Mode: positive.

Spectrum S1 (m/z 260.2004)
145.0829; 1059
219.0921; 1098
229.1465; 2412
230.1191; 1039
230.1522; 1530 <C15H20NO+ (loss of C2H6)>
244.1676; 9019 <C16H22NO+ (loss of CH4)>
245.1778; 3000
246.1705; 1313
258.1971; 1118
260.2016; 10000
Tentative composition C17H26NO+. RT 6.8 min.

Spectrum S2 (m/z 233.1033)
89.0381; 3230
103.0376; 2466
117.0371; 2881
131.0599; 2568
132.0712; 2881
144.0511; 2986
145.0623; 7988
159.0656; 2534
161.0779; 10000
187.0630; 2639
Ion formula C11H13N4O2+; adduct and structure open. Much of the strong signal is not assigned to this ion. RT 2.7 min.

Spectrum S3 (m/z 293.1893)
95.0852; 2279 <C7H11+>
99.0458; 4651
102.0911; 3953 <C5H12NO+>
123.1160; 7720 <C9H15+>
128.1074; 2279 <C7H14NO+>
142.1324; 2418
145.0518; 10000
193.1445; 2605
202.1076; 5908
228.1194; 2279
Tentative composition C16H25N2O3+. A better scan would help confirm this. RT 3.0 min.
Structure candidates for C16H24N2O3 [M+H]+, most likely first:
  C=CN1CCN(Cc2ccc(OC)c(OC)c2OC)CC1 (in silico), p=0.06
  COc1ccc(CN2CC3CNCC3C2)c(OC)c1OC, p=0.04
  none of these, p=0.90

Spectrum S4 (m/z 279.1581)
121.0284; 1414 <C7H5O2+>
149.0228; 10000 <C8H5O3+>
150.0247; 1027
Ion C16H23O4+, likely [M+H]+ of C16H22O4; structure open. A better scan would help confirm this. RT 6.1 min.
Structure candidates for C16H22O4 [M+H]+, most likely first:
  Dibutyl phthalate, CCCCOC(=O)c1ccccc1C(=O)OCCCC, p=0.21
  Diisobutyl phthalate, CC(C)COC(=O)c1ccccc1C(=O)OCC(C)C, p=0.03
  Butyl isobutyl phthalate, CCCCOC(=O)c1ccccc1C(=O)OCC(C)C, p=0.03
  none of these, p=0.73

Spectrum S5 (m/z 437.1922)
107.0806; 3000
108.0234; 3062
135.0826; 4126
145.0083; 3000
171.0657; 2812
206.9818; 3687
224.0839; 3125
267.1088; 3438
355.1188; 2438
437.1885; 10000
Tentative composition C24H30NaO6+. This ion alone may not settle the call. Much of the strong signal is not assigned to this ion. RT 5.6 min.

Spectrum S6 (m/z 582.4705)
102.0887; 1288
115.0382; 862 <C5H7O3+>
123.1158; 1661 <C9H15+>
128.1090; 1516
311.2925; 5132 <C20H39O2+>
312.2923; 1599 <C19H38NO2+>
368.3513; 10000 <C23H46NO2+>
369.3539; 3147
370.3502; 800
394.3665; 903 <C25H48NO2+>
Tentative composition C34H64NO6+. A better scan would help confirm this. RT 6.8 min.

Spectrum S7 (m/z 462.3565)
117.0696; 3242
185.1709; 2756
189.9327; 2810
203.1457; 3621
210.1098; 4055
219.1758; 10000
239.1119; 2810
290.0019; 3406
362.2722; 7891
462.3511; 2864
Tentative composition C28H48NO4+. RT 4.8 min.

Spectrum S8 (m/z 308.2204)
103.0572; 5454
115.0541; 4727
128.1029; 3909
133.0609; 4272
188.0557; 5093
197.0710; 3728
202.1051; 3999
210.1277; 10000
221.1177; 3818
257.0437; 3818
Likely Betaxolol, CC(C)NCC(O)COc1ccc(CCOCC2CC2)cc1 (C18H29NO3, [M+H]+). Much of the strong signal is not assigned to this ion. RT 3.8 min.

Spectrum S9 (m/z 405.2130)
60.9532; 1655
118.0668; 1583
167.8481; 1870
183.0592; 2913 <C13H8F+>
201.0508; 2986 <C13H7F2+>
203.0676; 10000 <C13H9F2+>
203.1431; 1619
219.1924; 1547
236.0872; 1870 <C16H11FN+>
324.2279; 1763
[M+H]+ of C26H26F2N2; best candidate, uncertain: flunarizine, Fc1ccc(C(c2ccc(F)cc2)N2CCN(CC=Cc3ccccc3)CC2)cc1. Likely class: Benzene and substituted derivatives. RT 4.9 min.
Structure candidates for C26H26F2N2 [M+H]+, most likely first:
  flunarizine, Fc1ccc(C(c2ccc(F)cc2)N2CCN(CC=Cc3ccccc3)CC2)cc1, p=0.62
  none of these, p=0.38

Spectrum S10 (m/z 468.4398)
102.0897; 2485 <C5H12NO+>
123.1174; 723 <C9H15+>
311.2919; 10000 <C20H39O2+>
312.2968; 2729
328.3185; 1165 <C20H42NO2+>
329.3187; 543
368.3495; 6528 <C23H46NO2+>
369.3503; 1947
468.4357; 1022 <precursor>
[M+H]+ of C29H57NO3; a weak lead is CCCCCCCCCCCCCCCCCC(=O)OCCN1C(C)(C)CC(O)CC1(C)C or something close to it. Likely class: Fatty Acyls. RT 6.4 min.
Structure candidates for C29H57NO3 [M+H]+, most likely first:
  CCCCCCCCCCCCCCCCCC(=O)OCCN1C(C)(C)CC(O)CC1(C)C, p=0.60
  none of these, p=0.40

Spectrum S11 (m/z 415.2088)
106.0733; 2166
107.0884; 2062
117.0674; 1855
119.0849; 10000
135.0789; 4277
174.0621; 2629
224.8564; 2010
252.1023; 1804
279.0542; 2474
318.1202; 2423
Tentative composition C22H32NaO6+. A better scan would help confirm this. Much of the strong signal is not assigned to this ion. RT 5.3 min.

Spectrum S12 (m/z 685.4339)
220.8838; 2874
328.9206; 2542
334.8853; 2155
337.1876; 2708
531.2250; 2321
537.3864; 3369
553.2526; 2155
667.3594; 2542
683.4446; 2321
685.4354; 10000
Ion formula C42H63NaO4P+; adduct and structure open. This ion alone may not settle the call. RT 7.0 min.

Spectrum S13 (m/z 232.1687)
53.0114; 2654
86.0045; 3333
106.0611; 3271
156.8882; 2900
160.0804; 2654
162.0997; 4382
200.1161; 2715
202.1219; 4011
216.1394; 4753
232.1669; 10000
Tentative composition C15H22NO+. A better scan would help confirm this. Much of the strong signal is not assigned to this ion. RT 6.4 min.

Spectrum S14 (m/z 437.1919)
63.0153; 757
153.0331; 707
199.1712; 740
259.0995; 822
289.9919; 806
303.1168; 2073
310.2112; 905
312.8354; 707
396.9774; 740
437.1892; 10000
Tentative composition C24H30NaO6+. This ion alone may not settle the call. RT 5.2 min.

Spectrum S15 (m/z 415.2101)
79.9125; 643
95.0694; 561
105.0682; 3271
107.0853; 619 <C8H11+>
111.9646; 619
113.0577; 1005
119.0826; 561
133.0646; 10000 <C9H9O+>
134.0695; 1915
342.8693; 643
Ion C22H32NaO6+, likely [M+Na]+ of C22H32O6; structure open. A better scan would help confirm this. RT 5.5 min.
Structure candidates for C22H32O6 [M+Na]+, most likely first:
  CC(=O)OCC(=CC(=O)O)CCC1C(C=O)=CC(O)C2C(C)(C)CCCC12C, p=0.24
  none of these, p=0.76

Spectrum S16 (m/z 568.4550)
102.0911; 2146 <C5H12NO+>
123.1180; 2249 <C9H15+>
311.2921; 7358 <C20H39O2+>
312.2946; 1241
313.2981; 737
368.3508; 10000 <C23H46NO2+>
369.3498; 2947
370.3552; 1045
394.3636; 849 <C25H48NO2+>
568.4556; 1176 <precursor>
Ion C33H62NO6+, likely [M+H]+ of C33H61NO6; structure open. A better scan would help confirm this. RT 6.5 min.
Structure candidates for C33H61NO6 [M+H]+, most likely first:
  CCCCCCCCCCCCCCCCCC(=O)OCCN1C(C)(C)CC(OC(=O)CCC(=O)O)CC1(C)C (in silico), p=0.16
  none of these, p=0.84

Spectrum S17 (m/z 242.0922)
95.0587; 402 <C5H7N2+>
105.0444; 5332 <C6H5N2+>
106.0275; 406 <C6H4NO+>
106.0472; 517
121.0396; 10000 <C6H5N2O+>
123.0549; 2769 <C6H7N2O+>
148.0493; 751 <C7H6N3O+ (loss of C6H6O)>
242.0917; 476 <precursor>
Likely Salinazid, O=C(NN=Cc1ccccc1O)c1ccncc1 (C13H11N3O2, [M+H]+). RT 3.6 min.
Structure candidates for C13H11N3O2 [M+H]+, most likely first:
  Salinazid, O=C(NN=Cc1ccccc1O)c1ccncc1, p=0.81
  O=C(NN=Cc1ccc(O)cc1)c1ccncc1, p=0.06
  none of these, p=0.13

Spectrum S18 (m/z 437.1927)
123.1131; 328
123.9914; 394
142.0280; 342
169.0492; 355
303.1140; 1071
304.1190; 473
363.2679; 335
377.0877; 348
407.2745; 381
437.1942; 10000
Tentative composition C24H30NaO6+. This ion alone may not settle the call. RT 5.2 min.

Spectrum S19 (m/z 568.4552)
102.0902; 2312 <C5H12NO+>
123.1162; 2036 <C9H15+>
311.2913; 6714 <C20H39O2+>
312.2979; 2761
328.3094; 984
368.3510; 10000 <C23H46NO2+>
369.3548; 3176
370.3592; 1260
394.3690; 1320 <C25H48NO2+>
568.4479; 1398
Ion C33H62NO6+, likely [M+H]+ of C33H61NO6; structure open. A better scan would help confirm this. RT 6.5 min.
Structure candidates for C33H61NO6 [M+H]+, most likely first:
  CCCCCCCCCCCCCCCCCC(=O)OCCN1C(C)(C)CC(OC(=O)CCC(=O)O)CC1(C)C (in silico), p=0.16
  none of these, p=0.84

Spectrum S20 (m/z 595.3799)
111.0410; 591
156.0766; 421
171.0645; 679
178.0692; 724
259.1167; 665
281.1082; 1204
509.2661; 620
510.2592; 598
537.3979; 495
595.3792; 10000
Tentative composition C33H55O9+. A better scan would help confirm this. RT 6.2 min.

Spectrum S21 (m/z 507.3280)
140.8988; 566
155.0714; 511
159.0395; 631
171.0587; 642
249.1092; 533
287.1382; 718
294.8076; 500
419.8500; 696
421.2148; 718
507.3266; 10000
Tentative composition C29H47O7+. A better scan would help confirm this. RT 6.2 min.

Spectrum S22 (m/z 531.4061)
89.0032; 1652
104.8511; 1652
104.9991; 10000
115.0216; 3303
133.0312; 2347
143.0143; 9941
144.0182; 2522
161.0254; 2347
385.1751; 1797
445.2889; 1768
Tentative composition C30H59O5S+. A better scan would help confirm this. Much of the strong signal is not assigned to this ion. RT 7.1 min.

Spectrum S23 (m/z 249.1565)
96.0011; 1274
104.1023; 1025
132.9667; 1274
136.0460; 748
136.0717; 10000 <C6H11NNaO+>
137.0694; 1357
154.0614; 969
194.0527; 1246
213.0621; 831
233.0203; 1080
Ion formula C12H22N2NaO2+; adduct and structure open. A better scan would help confirm this. RT 2.6 min.

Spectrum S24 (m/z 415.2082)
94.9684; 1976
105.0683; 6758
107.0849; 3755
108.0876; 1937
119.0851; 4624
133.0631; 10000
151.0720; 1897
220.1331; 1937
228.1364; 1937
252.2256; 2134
Tentative composition C24H31O6+. A better scan would help confirm this. RT 5.6 min.

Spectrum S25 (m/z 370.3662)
100.1121; 2074 <C6H14N+>
101.1125; 516
116.1068; 486 <C6H14NO+>
142.1586; 10000 <C9H20N+>
143.1638; 1300
146.1130; 595
202.0266; 456
202.1763; 2401
225.2386; 466
370.3703; 1776 <precursor>
Tentative composition C23H48NO2+. RT 6.0 min.

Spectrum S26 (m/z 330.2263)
86.9039; 779
115.0391; 3145 <C5H7O3+>
116.1072; 10000 <C6H14NO+>
117.1110; 751
123.1160; 3499 <C9H15+>
126.0477; 737
133.0541; 793
142.1214; 892 <C8H16NO+>
143.1284; 723
266.3290; 737
Ion C17H32NO5+, likely [M+H]+ of C17H31NO5; structure open. A better scan would help confirm this. RT 3.2 min.

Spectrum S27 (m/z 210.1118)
102.0452; 978
107.0491; 1348 <C7H7O+ hydroxybenzyl>
108.0668; 1108 <C3H10NO3+>
121.0288; 4370 <C7H5O2+ (loss of C4H11NO)>
122.9561; 1065
133.0631; 3066 <C9H9O+ (loss of C2H7NO2)>
137.0580; 10000 <C8H9O2+ (loss of C3H7NO)>
150.0920; 3914 <C9H12NO+ (loss of C2H4O2)>
161.0611; 978 <C10H9O2+ (loss of CH7NO)>
178.9217; 978
Likely alpha-Methyltyrosine methyl ester, COC(=O)C(C)(N)Cc1ccc(O)cc1 (C11H15NO3, [M+H]+). RT 2.8 min.
Structure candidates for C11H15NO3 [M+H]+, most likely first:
  alpha-Methyltyrosine methyl ester, COC(=O)C(C)(N)Cc1ccc(O)cc1, p=0.75
  methyl 2-amino-3-(3-hydroxyphenyl)-2-methylpropanoate, COC(=O)C(C)(N)Cc1cccc(O)c1, p=0.03
  none of these, p=0.22

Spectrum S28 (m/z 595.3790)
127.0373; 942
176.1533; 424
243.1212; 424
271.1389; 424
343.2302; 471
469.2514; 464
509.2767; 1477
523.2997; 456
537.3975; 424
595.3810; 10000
Tentative composition C33H55O9+. A better scan would help confirm this. RT 6.2 min.

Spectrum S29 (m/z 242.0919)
79.0960; 553
93.0416; 1147
95.0619; 914 <C5H7N2+>
105.0439; 5566 <C6H5N2+>
106.0430; 1010
118.0428; 627
120.0538; 563 <C6H6N3+>
121.0392; 10000 <C6H5N2O+>
122.0548; 648
123.0549; 3582 <C6H7N2O+>
Likely Salinazid, O=C(NN=Cc1ccccc1O)c1ccncc1 (C13H11N3O2, [M+H]+). RT 3.6 min.
Structure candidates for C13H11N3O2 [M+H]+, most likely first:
  Salinazid, O=C(NN=Cc1ccccc1O)c1ccncc1, p=0.80
  O=C(NN=Cc1ccc(O)cc1)c1ccncc1, p=0.06
  none of these, p=0.14

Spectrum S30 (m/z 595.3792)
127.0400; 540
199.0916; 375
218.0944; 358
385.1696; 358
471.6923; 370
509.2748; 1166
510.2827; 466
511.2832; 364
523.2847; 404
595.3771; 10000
Tentative composition C33H55O9+. A better scan would help confirm this. RT 6.2 min.

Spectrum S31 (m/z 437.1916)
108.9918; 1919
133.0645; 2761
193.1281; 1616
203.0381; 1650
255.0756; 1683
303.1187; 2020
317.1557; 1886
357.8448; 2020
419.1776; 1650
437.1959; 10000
Tentative composition C24H30NaO6+. This ion alone may not settle the call. Much of the strong signal is not assigned to this ion. RT 5.5 min.

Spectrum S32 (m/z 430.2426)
95.0829; 1742
99.0438; 2742 <C5H7O2+>
102.0894; 2903 <C5H12NO+>
123.1147; 5161 <C9H15+>
145.9542; 1742
159.0642; 6743 <C7H11O4+>
160.0665; 3547
163.8671; 1936
216.1238; 10000 <C10H18NO4+>
217.1258; 4741
Likely COC(=O)CCC(=O)OCCN1C(C)(C)CC(OC(=O)CCC(=O)OC)CC1(C)C (C21H35NO8, [M+H]+). A better scan would help confirm this. RT 3.4 min.
Structure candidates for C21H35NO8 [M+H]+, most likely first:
  COC(=O)CCC(=O)OCCN1C(C)(C)CC(OC(=O)CCC(=O)OC)CC1(C)C, p=0.73
  none of these, p=0.27

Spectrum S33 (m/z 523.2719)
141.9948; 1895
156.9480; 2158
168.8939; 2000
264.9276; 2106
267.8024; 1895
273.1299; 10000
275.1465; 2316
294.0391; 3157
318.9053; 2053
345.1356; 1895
Tentative composition C27H35N6O5+. A better scan would help confirm this. RT 4.1 min.

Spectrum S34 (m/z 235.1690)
107.0491; 741 <C7H7O+>
117.0688; 886 <C9H9+>
123.0408; 1338
131.0835; 779 <C10H11+>
135.0804; 1829 <C9H11O+>
163.0746; 1434 <C10H11O2+ (loss of C5H12)>
177.0923; 606 <C11H13O2+ (loss of C4H10)>
179.1053; 10000 <C11H15O2+ (loss of C4H8)>
219.1358; 789 <C14H19O2+ (loss of CH4)>
235.1682; 3696 <precursor>
Ion C15H23O2+, likely [M+H]+ of C15H22O2; structure open. RT 5.9 min.

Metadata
Acquired on: maXis
Dose: 10 µM
Run type: standard
Extract: methanol
Dataset: NIH Pharmacologically Active Library
Repository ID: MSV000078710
